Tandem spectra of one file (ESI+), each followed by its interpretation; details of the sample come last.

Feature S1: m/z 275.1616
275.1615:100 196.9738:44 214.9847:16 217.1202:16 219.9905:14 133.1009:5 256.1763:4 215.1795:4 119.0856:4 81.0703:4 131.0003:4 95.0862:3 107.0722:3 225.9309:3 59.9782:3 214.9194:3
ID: Fragments with one fitting formula: 133.1009 C10H13+, 119.0856 C9H11+, 81.0703 C6H9+. Formula: undetermined. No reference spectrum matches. Eluted at 6.1 min.

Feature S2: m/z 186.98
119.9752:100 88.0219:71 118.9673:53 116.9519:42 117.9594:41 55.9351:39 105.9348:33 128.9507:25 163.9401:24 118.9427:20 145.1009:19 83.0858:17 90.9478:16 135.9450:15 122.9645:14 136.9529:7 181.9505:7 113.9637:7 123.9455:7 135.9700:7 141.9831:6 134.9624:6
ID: Likely inorganic or metal-containing ion. Eluted at 6.1 min.

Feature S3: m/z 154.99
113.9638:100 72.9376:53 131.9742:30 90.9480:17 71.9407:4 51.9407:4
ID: Likely inorganic or metal-containing ion. Eluted at 6.1 min.

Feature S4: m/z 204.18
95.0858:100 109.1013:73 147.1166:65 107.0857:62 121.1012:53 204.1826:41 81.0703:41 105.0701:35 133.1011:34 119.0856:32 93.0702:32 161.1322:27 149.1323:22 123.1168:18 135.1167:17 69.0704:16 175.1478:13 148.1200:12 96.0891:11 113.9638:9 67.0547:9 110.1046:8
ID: Formula: undetermined. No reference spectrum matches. Eluted at 6.2 min.

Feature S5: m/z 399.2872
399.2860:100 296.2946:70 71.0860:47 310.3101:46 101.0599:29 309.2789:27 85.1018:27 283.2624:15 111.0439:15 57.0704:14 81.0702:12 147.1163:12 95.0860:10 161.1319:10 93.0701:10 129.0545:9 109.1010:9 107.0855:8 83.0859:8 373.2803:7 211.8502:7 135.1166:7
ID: Fragments with one fitting formula: 129.0545 C6H9O3+, 111.0439 C6H7O2+, 109.1010 C8H13+, 107.0855 C8H11+, 101.0599 C5H9O2+, 95.0860 C7H11+, 93.0701 C7H9+, 83.0859 C6H11+, 81.0702 C6H9+, 71.0860 C5H11+, 57.0704 C4H9+. Formula: undetermined. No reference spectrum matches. Eluted at 6.2 min.

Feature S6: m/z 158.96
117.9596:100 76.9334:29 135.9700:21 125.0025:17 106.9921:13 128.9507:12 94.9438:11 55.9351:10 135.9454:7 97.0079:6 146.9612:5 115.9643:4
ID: Likely calcium adduct ion: CaC4H2NO2Na+. Eluted at 6.2 min.

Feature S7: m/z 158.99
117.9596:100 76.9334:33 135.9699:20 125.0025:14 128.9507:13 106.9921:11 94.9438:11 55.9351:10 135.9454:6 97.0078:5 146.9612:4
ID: Likely inorganic or metal-containing ion. Eluted at 6.2 min.

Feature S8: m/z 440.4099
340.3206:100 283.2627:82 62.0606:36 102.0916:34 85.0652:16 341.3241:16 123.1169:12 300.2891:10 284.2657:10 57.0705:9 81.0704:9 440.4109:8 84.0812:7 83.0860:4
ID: Fragments with one fitting formula: 123.1169 C9H15+, 102.0916 C5H12NO+, 85.0652 C5H9O+, 84.0812 C5H10N+, 81.0704 C6H9+. Formula: undetermined. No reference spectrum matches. Eluted at 6.2 min.

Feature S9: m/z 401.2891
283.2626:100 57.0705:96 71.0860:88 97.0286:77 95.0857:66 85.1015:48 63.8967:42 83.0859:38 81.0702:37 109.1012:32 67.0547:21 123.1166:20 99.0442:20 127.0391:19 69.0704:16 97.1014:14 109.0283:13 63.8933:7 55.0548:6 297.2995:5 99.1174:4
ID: Fragments with one fitting formula: 127.0391 C6H7O3+, 123.1166 C9H15+, 109.1012 C8H13+, 109.0283 C6H5O2+, 99.0442 C5H7O2+, 97.1014 C7H13+, 97.0286 C5H5O2+, 95.0857 C7H11+, 85.1015 C6H13+, 83.0859 C6H11+, 81.0702 C6H9+, 71.0860 C5H11+, 67.0547 C5H7+. Formula: undetermined. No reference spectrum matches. Eluted at 6.2 min.

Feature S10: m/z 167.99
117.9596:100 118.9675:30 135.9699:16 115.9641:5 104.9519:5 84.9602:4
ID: Likely inorganic or metal-containing ion. Eluted at 6.3 min.

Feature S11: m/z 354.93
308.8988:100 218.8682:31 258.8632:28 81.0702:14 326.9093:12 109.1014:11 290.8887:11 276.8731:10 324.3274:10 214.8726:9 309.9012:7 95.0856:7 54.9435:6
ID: Likely inorganic or metal-containing ion. Eluted at 6.3 min.

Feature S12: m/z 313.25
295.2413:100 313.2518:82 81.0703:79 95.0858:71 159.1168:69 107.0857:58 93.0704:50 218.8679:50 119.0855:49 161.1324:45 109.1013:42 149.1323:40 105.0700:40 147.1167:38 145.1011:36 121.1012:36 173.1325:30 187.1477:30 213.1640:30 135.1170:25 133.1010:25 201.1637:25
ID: Fragments with one fitting formula: 161.1324 C12H17+, 149.1323 C11H17+, 147.1167 C11H15+, 133.1010 C10H13+, 119.0855 C9H11+, 109.1013 C8H13+, 107.0857 C8H11+, 105.0700 C8H9+, 95.0858 C7H11+, 93.0704 C7H9+, 81.0703 C6H9+. Formula: undetermined. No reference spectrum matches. Eluted at 6.3 min.

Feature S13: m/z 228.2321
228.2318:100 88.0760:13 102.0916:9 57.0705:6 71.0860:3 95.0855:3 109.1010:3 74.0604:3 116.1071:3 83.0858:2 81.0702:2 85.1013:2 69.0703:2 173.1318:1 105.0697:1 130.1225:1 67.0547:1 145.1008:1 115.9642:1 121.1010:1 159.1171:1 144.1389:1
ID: Fragments with one fitting formula: 144.1389 C8H18NO+, 130.1225 C7H16NO+, 116.1071 C6H14NO+, 102.0916 C5H12NO+, 88.0760 C4H10NO+, 85.1013 C6H13+, 83.0858 C6H11+, 74.0604 C3H8NO+, 71.0860 C5H11+, 69.0703 C5H9+. Formula: undetermined. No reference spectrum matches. Eluted at 6.3 min.

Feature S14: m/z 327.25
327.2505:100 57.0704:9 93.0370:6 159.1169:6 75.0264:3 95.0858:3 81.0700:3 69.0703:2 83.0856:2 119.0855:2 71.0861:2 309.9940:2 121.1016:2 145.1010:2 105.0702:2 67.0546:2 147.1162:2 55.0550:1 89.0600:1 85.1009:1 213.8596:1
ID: Fragments with one fitting formula: 119.0855 C9H11+, 105.0702 C8H9+, 95.0858 C7H11+, 89.0600 C4H9O2+, 85.1009 C6H13+, 83.0856 C6H11+, 81.0700 C6H9+, 69.0703 C5H9+, 67.0546 C5H7+. Formula: undetermined. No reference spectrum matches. Eluted at 6.3 min.

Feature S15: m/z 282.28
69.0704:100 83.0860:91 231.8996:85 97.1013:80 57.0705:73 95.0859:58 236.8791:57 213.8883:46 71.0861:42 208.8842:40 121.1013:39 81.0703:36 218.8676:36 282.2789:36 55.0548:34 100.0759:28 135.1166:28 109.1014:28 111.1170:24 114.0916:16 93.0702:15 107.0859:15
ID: Fragments with one fitting formula: 114.0916 C6H12NO+, 111.1170 C8H15+, 109.1014 C8H13+, 100.0759 C5H10NO+, 97.1013 C7H13+, 95.0859 C7H11+, 83.0860 C6H11+, 81.0703 C6H9+, 69.0704 C5H9+. Formula: undetermined. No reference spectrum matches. Eluted at 6.4 min.

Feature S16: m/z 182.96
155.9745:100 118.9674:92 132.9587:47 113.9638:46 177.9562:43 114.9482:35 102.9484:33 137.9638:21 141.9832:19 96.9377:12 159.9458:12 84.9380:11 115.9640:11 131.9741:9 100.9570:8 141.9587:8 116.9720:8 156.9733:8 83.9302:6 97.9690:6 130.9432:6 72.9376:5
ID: Likely inorganic or metal-containing ion. Eluted at 6.4 min.

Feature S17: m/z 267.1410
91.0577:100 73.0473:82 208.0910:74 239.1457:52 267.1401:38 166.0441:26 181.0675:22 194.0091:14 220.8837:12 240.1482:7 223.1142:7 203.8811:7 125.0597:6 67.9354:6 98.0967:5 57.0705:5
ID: Fragments with one fitting formula: 125.0597 C7H9O2+. Formula: undetermined. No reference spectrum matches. Eluted at 6.4 min.

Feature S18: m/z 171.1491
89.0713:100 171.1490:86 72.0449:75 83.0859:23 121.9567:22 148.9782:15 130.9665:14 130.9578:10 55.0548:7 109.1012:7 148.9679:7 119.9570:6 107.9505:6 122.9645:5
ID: Fragments with one fitting formula: 109.1012 C8H13+, 89.0713 C3H9N2O+, 83.0859 C6H11+, 72.0449 C3H6NO+, 55.0548 C4H7+. Formula: undetermined. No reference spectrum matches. Eluted at 6.4 min.

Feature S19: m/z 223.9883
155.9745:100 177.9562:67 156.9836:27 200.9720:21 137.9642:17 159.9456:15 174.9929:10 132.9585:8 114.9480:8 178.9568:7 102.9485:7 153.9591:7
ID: Likely inorganic or metal-containing ion. Eluted at 6.4 min.

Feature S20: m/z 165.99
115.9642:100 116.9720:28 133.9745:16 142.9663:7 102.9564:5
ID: Likely inorganic or metal-containing ion. Eluted at 6.5 min.

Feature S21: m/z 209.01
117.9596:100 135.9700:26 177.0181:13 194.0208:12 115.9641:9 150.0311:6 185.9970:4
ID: Likely inorganic or metal-containing ion. Eluted at 6.5 min.

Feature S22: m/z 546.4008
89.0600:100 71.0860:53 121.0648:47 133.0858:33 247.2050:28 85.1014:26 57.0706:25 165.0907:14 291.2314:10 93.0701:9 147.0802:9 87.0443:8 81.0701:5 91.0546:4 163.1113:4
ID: Fragments with one fitting formula: 147.0802 C10H11O+, 133.0858 C6H13O3+, 121.0648 C8H9O+, 93.0701 C7H9+, 89.0600 C4H9O2+, 87.0443 C4H7O2+, 85.1014 C6H13+, 71.0860 C5H11+. Formula: undetermined. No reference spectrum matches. Eluted at 6.5 min.

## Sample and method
Organism: Euphorbiaceae
Instrument: Q-Exactive Plus
Preparation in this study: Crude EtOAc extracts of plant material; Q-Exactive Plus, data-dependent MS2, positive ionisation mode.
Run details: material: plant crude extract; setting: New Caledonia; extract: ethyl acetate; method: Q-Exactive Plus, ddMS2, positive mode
Study: New Caledonian Euphorbiaceae part1
Keywords: euphorbiaceae, new-caledonia
